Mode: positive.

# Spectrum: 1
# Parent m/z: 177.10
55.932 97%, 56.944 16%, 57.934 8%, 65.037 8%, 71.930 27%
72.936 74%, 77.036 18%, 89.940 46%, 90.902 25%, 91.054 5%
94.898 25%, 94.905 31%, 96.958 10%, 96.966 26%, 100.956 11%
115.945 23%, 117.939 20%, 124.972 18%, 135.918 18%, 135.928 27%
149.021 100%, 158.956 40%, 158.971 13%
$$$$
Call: Reads as inorganic or metal-containing ion. This scan alone may not settle the call. Retention 10.8 min.

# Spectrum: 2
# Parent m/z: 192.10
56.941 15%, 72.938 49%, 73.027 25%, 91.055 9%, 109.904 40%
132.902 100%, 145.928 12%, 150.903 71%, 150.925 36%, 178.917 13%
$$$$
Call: Reads as inorganic or metal-containing ion. Retention 10.8 min.

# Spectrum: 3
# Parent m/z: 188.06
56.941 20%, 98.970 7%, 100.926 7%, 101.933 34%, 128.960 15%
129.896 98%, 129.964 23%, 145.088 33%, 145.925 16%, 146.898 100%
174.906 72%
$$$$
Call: Reads as inorganic or metal-containing ion. Retention 10.8 min.

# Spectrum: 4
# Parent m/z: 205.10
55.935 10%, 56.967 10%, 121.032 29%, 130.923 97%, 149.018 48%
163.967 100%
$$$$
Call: Reads as inorganic or metal-containing ion. This scan alone may not settle the call. Retention 10.8 min.

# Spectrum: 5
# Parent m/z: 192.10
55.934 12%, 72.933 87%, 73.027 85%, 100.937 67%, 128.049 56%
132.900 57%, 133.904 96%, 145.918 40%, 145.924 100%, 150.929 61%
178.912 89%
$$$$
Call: Reads as inorganic or metal-containing ion. This scan alone may not settle the call. Retention 10.9 min.

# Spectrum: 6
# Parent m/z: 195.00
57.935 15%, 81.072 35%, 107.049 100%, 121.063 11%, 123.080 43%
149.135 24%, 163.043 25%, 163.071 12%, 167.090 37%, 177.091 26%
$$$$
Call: Unassigned. Retention 10.8 min.

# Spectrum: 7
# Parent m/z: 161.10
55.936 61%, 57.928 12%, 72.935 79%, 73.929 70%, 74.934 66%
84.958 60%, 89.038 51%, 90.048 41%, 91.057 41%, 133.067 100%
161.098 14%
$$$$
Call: Reads as inorganic or metal-containing ion. This scan alone may not settle the call. Retention 10.8 min.

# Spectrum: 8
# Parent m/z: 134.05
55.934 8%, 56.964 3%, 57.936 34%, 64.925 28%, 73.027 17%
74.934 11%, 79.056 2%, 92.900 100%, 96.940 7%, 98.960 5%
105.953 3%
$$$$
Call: Reads as inorganic or metal-containing ion. Retention 10.8 min.

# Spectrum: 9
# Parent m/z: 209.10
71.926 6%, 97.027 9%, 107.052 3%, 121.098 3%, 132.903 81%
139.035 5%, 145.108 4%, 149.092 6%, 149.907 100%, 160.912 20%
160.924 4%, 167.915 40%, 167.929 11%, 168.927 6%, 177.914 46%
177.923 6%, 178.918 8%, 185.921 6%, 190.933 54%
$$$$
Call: Reads as inorganic or metal-containing ion. Retention 10.8 min.

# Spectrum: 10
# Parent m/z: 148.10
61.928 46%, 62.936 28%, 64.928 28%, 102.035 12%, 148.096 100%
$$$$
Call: Reads as inorganic or metal-containing ion. This scan alone may not settle the call. Retention 10.8 min.

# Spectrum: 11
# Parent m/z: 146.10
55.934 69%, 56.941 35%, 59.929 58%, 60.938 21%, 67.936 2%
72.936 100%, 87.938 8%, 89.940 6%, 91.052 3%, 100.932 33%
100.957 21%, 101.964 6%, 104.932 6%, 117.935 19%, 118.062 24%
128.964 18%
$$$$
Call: Reads as inorganic or metal-containing ion. Retention 10.8 min.

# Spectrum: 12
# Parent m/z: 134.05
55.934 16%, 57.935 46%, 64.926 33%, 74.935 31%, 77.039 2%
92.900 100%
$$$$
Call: Reads as inorganic or metal-containing ion. Retention 10.9 min.

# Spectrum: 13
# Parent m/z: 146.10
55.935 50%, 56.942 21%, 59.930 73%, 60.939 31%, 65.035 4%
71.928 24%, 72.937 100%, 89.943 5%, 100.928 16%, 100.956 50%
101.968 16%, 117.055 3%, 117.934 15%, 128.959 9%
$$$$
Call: Reads as inorganic or metal-containing ion. Retention 10.9 min.

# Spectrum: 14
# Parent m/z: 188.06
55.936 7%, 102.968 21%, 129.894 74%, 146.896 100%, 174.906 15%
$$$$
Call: Reads as inorganic or metal-containing ion. Retention 10.9 min.

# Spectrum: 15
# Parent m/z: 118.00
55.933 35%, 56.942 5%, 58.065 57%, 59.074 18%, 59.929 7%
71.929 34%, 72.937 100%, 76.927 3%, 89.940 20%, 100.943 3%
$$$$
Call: Reads as inorganic or metal-containing ion. Retention 10.8 min.

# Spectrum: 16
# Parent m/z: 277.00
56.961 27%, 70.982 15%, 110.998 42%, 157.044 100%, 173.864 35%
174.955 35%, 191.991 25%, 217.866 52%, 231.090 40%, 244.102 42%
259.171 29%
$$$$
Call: Reads as inorganic or metal-containing ion. This scan alone may not settle the call. Retention 10.8 min.

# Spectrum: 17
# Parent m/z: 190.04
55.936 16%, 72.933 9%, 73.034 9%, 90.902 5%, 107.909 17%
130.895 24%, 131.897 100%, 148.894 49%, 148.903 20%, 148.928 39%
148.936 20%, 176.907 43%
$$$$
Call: Reads as inorganic or metal-containing ion. Retention 10.9 min.

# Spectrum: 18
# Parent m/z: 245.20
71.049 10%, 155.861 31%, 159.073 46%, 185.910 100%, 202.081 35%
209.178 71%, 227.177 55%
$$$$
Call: Reads as inorganic or metal-containing ion. This scan alone may not settle the call. Retention 10.8 min.

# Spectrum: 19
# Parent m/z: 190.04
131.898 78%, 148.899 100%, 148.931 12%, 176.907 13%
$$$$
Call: Reads as inorganic or metal-containing ion. This scan alone may not settle the call. Retention 10.8 min.

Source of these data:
Species: Mus musculus
Instrument: ABI Sciex 5600 TripleTOF
Study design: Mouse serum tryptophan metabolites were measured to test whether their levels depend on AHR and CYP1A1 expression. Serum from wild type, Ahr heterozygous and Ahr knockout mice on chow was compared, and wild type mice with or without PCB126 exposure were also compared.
Genotype: wild type
Treatment: untreated control
Material: serum
Sample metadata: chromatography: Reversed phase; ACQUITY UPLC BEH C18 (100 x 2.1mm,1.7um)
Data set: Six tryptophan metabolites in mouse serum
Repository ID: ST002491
